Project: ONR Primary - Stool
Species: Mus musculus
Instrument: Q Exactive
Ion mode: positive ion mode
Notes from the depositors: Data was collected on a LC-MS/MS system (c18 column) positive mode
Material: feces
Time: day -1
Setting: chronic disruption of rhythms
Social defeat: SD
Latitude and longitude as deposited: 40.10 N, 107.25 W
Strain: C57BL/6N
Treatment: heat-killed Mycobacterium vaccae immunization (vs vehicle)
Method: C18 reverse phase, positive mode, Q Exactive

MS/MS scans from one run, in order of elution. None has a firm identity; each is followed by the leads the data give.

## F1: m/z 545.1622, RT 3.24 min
[63.9152, 1]
[91.9133, 1]
[131.0494, 1]
[137.0597, 11] C8H9O2+
[163.0752, 2] C10H11O2+
[191.0313, 2] C8H8NaO4+
[203.0685, 2] C10H12NaO3+
[206.0551, 29] C9H11NaO4+•
[207.0626, 18] C9H12NaO4+
[216.0395, 2]
[255.0664, 1]
[285.0760, 1] C16H13O5+
[361.0893, 21] C16H18NaO8+
[502.5074, 1]
[545.1624, 100] C25H30NaO12+ (precursor)
Call: Ion formula probably C25H30NaO12+. Estimated probability 0.85.

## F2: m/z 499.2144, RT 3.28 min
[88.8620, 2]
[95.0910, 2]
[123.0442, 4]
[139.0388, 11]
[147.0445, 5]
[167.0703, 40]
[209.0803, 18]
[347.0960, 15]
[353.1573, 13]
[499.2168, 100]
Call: Mass differences fit C6H10O4 to 353.1573. Ranked ion formulas (unconfirmed): C22H36NaO11+ (90% of fragment height). If right, neutral C22H36O11, [M+Na]+. Assuming C22H36NaO11+: fragments: 353.1573 C16H26NaO7+, 209.0803 C11H13O4+, 167.0703 C9H11O3+, 147.0445 C9H7O2+, 139.0388 C7H7O3+, 123.0442 C7H7O2+. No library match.

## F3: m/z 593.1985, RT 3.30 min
[72.0253, 5]
[73.8762, 6]
[113.9318, 6]
[123.0438, 12] C7H7O2+
[139.0391, 7] C7H7O3+
[139.1177, 6]
[153.0181, 24] C7H5O4+
[175.0365, 100] C8H8NaO3+
[187.0387, 6] C11H7O3+
[205.0474, 13] C9H10NaO4+
[273.0750, 8] C15H13O5+
[363.8519, 7]
[385.1259, 23] C19H22NaO7+
[399.1415, 8] C20H24NaO7+
[489.9908, 7]
[593.1987, 84] C30H34NaO11+ (precursor)
Call: C30H34NaO11+; most likely C30H34O11 as [M+Na]+. No structure assigned. Estimated probability 0.78.

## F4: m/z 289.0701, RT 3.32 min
[107.0490, 23] C7H7O+
[135.0439, 7] C8H7O2+
[139.0387, 3]
[145.0282, 7] C9H5O2+
[149.0233, 25] C8H5O3+
[153.0181, 100] C7H5O4+
[154.0215, 3]
[163.0389, 69] C9H7O3+
[164.0425, 3]
[167.0338, 5] C8H7O4+
[171.0287, 8] C7H7O5+
[179.0338, 8] C9H7O4+
[187.0386, 3]
[195.0283, 4] C9H7O5+
[215.0701, 21] C13H11O3+
[243.0650, 19] C14H11O4+
[271.0599, 7] C15H11O5+
[289.0701, 66] C15H13O6+ (precursor)
Call: [M+H]+ of C15H12O6; probably Eriodictyol, O=C1CC(c2ccc(O)c(O)c2)Oc2cc(O)cc(O)c21 or a near isomer. Class: Linear 1,3-diarylpropanoids. Estimated probability 0.85.
Candidates for C15H12O6 [M+H]+, with the chance of each: Eriodictyol, O=C1CC(c2ccc(O)c(O)c2)Oc2cc(O)cc(O)c21: 39%; 2',3,4,4',6'-pentahydroxychalcone, O=C(C=Cc1ccc(O)c(O)c1)c1c(O)cc(O)cc1O: 22%; other: 39%

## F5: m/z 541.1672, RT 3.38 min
[167.0315, 3] C6H8NaO4+
[217.0469, 6] C10H10NaO4+
[232.0706, 57] C11H13NaO4+•
[233.0779, 14] C11H14NaO4+
[331.0786, 24] C15H16NaO7+
[510.1509, 2]
[541.1675, 100] C26H30NaO11+ (precursor)
Call: Tentatively COc1cc(C=CCO)cc(OC)c1OC1OC(COC(=O)C=Cc2ccc(O)cc2)C(O)C(O)C1O or a related isomer (C26H30O11, [M+Na]+). Estimated probability 0.55.
Candidates for C26H30O11 [M+Na]+, with the chance of each: COc1cc(C=CCO)cc(OC)c1OC1OC(COC(=O)C=Cc2ccc(O)cc2)C(O)C(O)C1O: 55%; other: 45%

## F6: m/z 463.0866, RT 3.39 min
[85.0285, 4]
[97.0285, 3]
[147.0435, 4] C9H7O2+
[151.0391, 3]
[153.0183, 69] C7H5O4+
[163.0386, 8] C9H7O3+
[171.0287, 39] C7H7O5+
[179.0336, 21] C9H7O4+
[203.0320, 2]
[286.0465, 10] C15H10O6+•
[287.0531, 3]
[301.0700, 100] C16H13O6+
[303.0470, 3]
[305.0639, 3]
[391.7778, 2]
[445.0781, 10]
[445.1453, 77]
[463.0928, 14]
Call: Ion formula probably C21H19O12+. Estimated probability 0.86.

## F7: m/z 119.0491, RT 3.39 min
[58.0655, 4]
[59.0734, 4]
[65.0389, 8] C5H5+
[91.0542, 100] C7H7+
[92.0575, 2]
[119.0491, 76] C8H7O+ (precursor)
Call: Composition C8H7O+; not identified further. Estimated probability 1.00.
Candidates, with the chance of each: Phenylacetic acid, O=C(O)Cc1ccccc1 as [M+H-H2O]+: 30%; 4-ethenylidenecyclohexa-2,5-dien-1-one, C=C=C1C=CC(=O)C=C1 as [M+H]+: 4%; other: 66%

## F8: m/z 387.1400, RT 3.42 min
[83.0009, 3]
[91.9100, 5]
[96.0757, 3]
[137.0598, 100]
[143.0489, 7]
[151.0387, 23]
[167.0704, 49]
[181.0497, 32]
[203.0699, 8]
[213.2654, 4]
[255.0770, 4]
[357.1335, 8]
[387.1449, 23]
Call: By mass alone: 167.0704 C9H11O3+, 137.0598 C8H9O2+. Ranked ion formulas (unconfirmed): C19H24NaO7+ (72% of fragment height). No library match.

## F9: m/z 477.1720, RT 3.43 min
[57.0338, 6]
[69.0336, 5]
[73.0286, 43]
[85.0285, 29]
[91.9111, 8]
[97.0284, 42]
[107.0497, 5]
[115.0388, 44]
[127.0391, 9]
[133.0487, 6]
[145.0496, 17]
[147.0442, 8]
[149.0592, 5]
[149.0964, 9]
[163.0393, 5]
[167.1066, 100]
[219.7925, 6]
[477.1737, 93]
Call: By mass alone: 149.0964 C10H13O+, 145.0496 C6H9O4+, 127.0391 C6H7O3+, 115.0388 C5H7O3+, 97.0284 C5H5O2+, 85.0285 C4H5O2+, 73.0286 C3H5O2+, 57.0338 C3H5O+. Ranked ion formulas (unconfirmed): C17H34O13P+ (89% of fragment height); C19H29N2O12+ (89% of fragment height); C22H30NaO10+ (89% of fragment height). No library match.

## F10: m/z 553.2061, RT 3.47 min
[137.0597, 100] C8H9O2+
[143.0493, 5] C10H7O+
[147.0443, 3]
[151.0393, 16] C8H7O3+
[175.0757, 4]
[203.0699, 4]
[205.0872, 3]
[327.1227, 8] C19H19O5+
[340.9265, 3]
[357.1324, 25] C20H21O6+
[531.1277, 3]
Call: Ion formula probably C30H33O10+. Estimated probability 0.76.

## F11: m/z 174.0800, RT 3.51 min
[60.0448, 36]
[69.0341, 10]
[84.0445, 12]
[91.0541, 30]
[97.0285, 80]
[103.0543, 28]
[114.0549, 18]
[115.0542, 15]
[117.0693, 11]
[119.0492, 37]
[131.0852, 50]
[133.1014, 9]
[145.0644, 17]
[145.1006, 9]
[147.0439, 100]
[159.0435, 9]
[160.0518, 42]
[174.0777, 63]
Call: By mass alone: 117.0693 C9H9+, 115.0542 C9H7+, 103.0543 C8H7+. No formula scored well. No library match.

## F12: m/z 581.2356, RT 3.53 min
[91.9118, 3]
[107.0492, 5] C7H7O+
[111.0415, 12] C4H8NaO2+
[123.0441, 3]
[159.0417, 100] C8H8NaO2+
[184.8230, 3]
[340.2856, 2]
[384.1557, 17] C22H24O6+•
[581.2350, 81] C30H38NaO10+ (precursor)
Call: [M+Na]+ of C30H38O10; best candidate, uncertain: COc1cc(CC(CO)C(CO)Cc2ccc(OC(CO)C(O)c3ccc(O)c(OC)c3)c(OC)c2)ccc1O. Estimated probability 0.51.
Candidates for C30H38O10 [M+Na]+, with the chance of each: COc1cc(CC(CO)C(CO)Cc2ccc(OC(CO)C(O)c3ccc(O)c(OC)c3)c(OC)c2)ccc1O: 51%; other: 49%

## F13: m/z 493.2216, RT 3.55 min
[91.0547, 4]
[97.0285, 3]
[114.9690, 3]
[119.0491, 3]
[131.0491, 10] C9H7O+
[137.0596, 100] C8H9O2+
[151.0753, 28] C9H11O2+
[161.0602, 4]
[163.0391, 3]
[163.0751, 23] C10H11O2+
[185.0784, 3]
[189.0910, 4]
[227.1068, 6] C15H15O2+
[255.1011, 12] C16H15O3+
[285.1101, 6]
[287.1272, 16] C17H19O4+
[395.4356, 3]
[484.9369, 4]
Call: Ion formula probably C29H33O7+. Estimated probability 0.81.

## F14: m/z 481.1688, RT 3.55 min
[71.9400, 2]
[79.0548, 3] C6H7+
[93.0699, 17] C7H9+
[97.0285, 5] C5H5O2+
[107.0854, 3] C8H11+
[115.0391, 5] C5H7O3+
[123.0441, 4] C7H7O2+
[135.1167, 11] C10H15+
[137.0595, 4] C8H9O2+
[153.0183, 10] C7H5O4+
[218.0515, 3]
[251.0419, 2]
[291.0267, 3]
[315.0682, 45] C11H16NaO9+
[481.1660, 100] C21H30NaO11+ (precursor)
Call: C21H30NaO11+; most likely C21H30O11 as [M+Na]+. No structure assigned. This ion alone may not settle the call. Estimated probability 0.82.

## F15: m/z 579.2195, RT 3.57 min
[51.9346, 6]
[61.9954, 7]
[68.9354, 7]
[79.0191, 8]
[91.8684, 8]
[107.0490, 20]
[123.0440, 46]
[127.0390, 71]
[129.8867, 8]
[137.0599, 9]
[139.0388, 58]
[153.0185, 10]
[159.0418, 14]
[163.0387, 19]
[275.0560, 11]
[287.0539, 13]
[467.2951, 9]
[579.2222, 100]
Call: By mass alone: 139.0388 C7H7O3+, 137.0599 C8H9O2+, 127.0390 C6H7O3+, 123.0440 C7H7O2+, 107.0490 C7H7O+. No formula scored well. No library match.

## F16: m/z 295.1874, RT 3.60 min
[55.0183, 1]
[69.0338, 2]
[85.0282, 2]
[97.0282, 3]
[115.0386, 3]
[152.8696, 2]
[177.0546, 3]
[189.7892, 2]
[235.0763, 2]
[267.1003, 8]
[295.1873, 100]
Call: By mass alone: 115.0386 C5H7O3+, 85.0282 C4H5O2+, 69.0338 C4H5O+, 55.0183 C3H3O+. No formula scored well. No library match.

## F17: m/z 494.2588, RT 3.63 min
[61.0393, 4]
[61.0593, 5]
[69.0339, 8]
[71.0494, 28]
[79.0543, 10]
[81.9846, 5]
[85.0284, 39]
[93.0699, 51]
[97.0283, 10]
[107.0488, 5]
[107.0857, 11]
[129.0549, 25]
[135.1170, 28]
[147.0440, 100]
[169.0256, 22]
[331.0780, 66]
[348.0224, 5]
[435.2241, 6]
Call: By mass alone: 135.1170 C10H15+, 129.0549 C6H9O3+, 107.0857 C8H11+, 97.0283 C5H5O2+, 93.0699 C7H9+, 85.0284 C4H5O2+, 79.0543 C6H7+, 71.0494 C4H7O+, 69.0339 C4H5O+. No formula scored well. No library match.

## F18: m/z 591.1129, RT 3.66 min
[91.9134, 7]
[99.9093, 5]
[111.0436, 6] C6H7O2+
[123.0440, 43] C7H7O2+
[139.0394, 7] C7H7O3+
[147.0442, 10] C9H7O2+
[153.0183, 53] C7H5O4+
[165.0548, 7] C9H9O3+
[167.0339, 31] C8H7O4+
[175.0368, 42]
[175.1381, 5]
[195.0290, 71] C9H7O5+
[217.0500, 26] C12H9O4+
[245.0444, 100] C13H9O5+
[266.0130, 5]
[280.8670, 5]
[439.0651, 45] C22H15O10+
[569.2673, 5]
Call: Ion formula probably C30H23O13+. Estimated probability 0.86.
Candidates for C30H22O13 [M+H]+, with the chance of each: O=C1c2c(O)cc(O)c(C3C(=O)c4c(O)cc(O)cc4OC3c3ccc(O)cc3)c2OC(c2cc(O)c(O)c(O)c2)C1O: 8%; O=C1c2c(O)cc(O)cc2OC(c2ccc(O)c(-c3c(O)cc4c(c3O)C(=O)C(O)C(c3ccc(O)c(O)c3)O4)c2)C1O: 7%; other: 85%

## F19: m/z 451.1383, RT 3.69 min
[91.9134, 8]
[123.0441, 60] C7H7O2+
[137.0596, 100] C8H9O2+
[147.0442, 31] C9H7O2+
[153.0188, 13] C7H5O4+
[161.0599, 40] C10H9O2+
[163.0385, 44] C9H7O3+
[171.0297, 8] C7H7O5+
[179.0327, 8]
[191.0325, 12]
[203.0331, 15] C11H7O4+
[271.0227, 10]
[285.0760, 8] C16H13O5+
[289.0694, 31]
[299.0906, 34] C17H15O5+
[301.0698, 11] C16H13O6+
[317.0500, 13]
[423.1079, 10] C23H19O8+
Call: Ion formula probably C25H23O8+. Estimated probability 0.83.

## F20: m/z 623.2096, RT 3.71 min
[119.0493, 6] C8H7O+
[151.0387, 5] C8H7O3+
[151.0758, 4]
[153.0181, 14] C7H5O4+
[175.0369, 4] C8H8NaO3+
[185.0577, 5] C10H10NaO2+
[190.0238, 11] C8H7NaO4+•
[201.0525, 10] C10H10NaO3+
[202.0599, 66] C10H11NaO3+•
[203.0328, 4]
[205.0474, 7] C9H10NaO4+
[206.0504, 7]
[252.0604, 100] C10H13NaO6+•
[264.0600, 12] C11H13NaO6+•
[265.0666, 19]
[291.0842, 6] C13H16NaO6+
[426.1297, 5]
[623.2087, 60] C31H36NaO12+ (precursor)
Call: Ion formula probably C31H36NaO12+. Estimated probability 0.50.

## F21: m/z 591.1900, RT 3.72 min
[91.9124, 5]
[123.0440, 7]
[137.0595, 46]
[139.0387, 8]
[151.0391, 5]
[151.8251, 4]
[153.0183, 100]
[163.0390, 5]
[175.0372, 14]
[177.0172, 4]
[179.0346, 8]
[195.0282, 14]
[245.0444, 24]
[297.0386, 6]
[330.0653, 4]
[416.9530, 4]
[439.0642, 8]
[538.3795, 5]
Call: By mass alone: 139.0387 C7H7O3+, 123.0440 C7H7O2+. No formula scored well. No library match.

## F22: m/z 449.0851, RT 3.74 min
[123.0439, 7] C7H7O2+
[147.0434, 4]
[151.0386, 3]
[153.0180, 4]
[179.0333, 3]
[287.0549, 5] C15H11O6+
[297.0390, 100] C16H9O6+
[298.0448, 12]
[313.0699, 3]
[327.0499, 7] C17H11O7+
[449.0862, 63] C24H17O9+ (precursor)
Call: [M+H]+ of C24H16O9, probably Mururin A, O=c1cc2oc3cc4c(c5oc(O)cc(c2cc1O)c35)CC(O)C(c1ccc(O)c(O)c1)O4. Estimated probability 0.77.
Candidates for C24H16O9 [M+H]+, with the chance of each: Mururin A, O=c1cc2oc3cc4c(c5oc(O)cc(c2cc1O)c35)CC(O)C(c1ccc(O)c(O)c1)O4: 77%; other: 23%

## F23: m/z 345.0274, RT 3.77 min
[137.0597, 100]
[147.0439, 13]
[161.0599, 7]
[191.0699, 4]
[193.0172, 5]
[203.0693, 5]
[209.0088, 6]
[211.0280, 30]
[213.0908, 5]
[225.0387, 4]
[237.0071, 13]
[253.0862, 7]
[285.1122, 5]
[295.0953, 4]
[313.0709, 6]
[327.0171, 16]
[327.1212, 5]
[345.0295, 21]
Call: Mass differences fit H2O to 327.0171. By mass alone: 137.0597 C8H9O2+. No formula scored well. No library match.

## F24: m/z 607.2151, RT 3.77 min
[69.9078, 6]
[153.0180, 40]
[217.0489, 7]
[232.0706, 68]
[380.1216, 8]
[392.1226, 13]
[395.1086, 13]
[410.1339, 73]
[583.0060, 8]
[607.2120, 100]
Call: Ranked ion formulas (unconfirmed): C31H36NaO11+ (87% of fragment height). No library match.

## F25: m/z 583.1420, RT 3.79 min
[93.8812, 3]
[107.0491, 100] C7H7O+
[111.0435, 6] C6H7O2+
[121.0283, 21] C7H5O2+
[123.0441, 6] C7H7O2+
[131.0485, 3]
[135.0423, 8] C6H8NaO2+
[137.0600, 27] C8H9O2+
[143.0474, 3]
[143.8772, 4]
[153.0199, 4]
[179.0315, 23] C7H8NaO4+
[181.0498, 4] C9H9O4+
[321.0579, 58] C13H14NaO8+
[387.1443, 7] C21H23O7+
[408.7686, 4]
[472.1036, 4]
[583.1425, 34] C27H28NaO13+ (precursor)
Call: Ion formula probably C27H28NaO13+. Estimated probability 0.56.
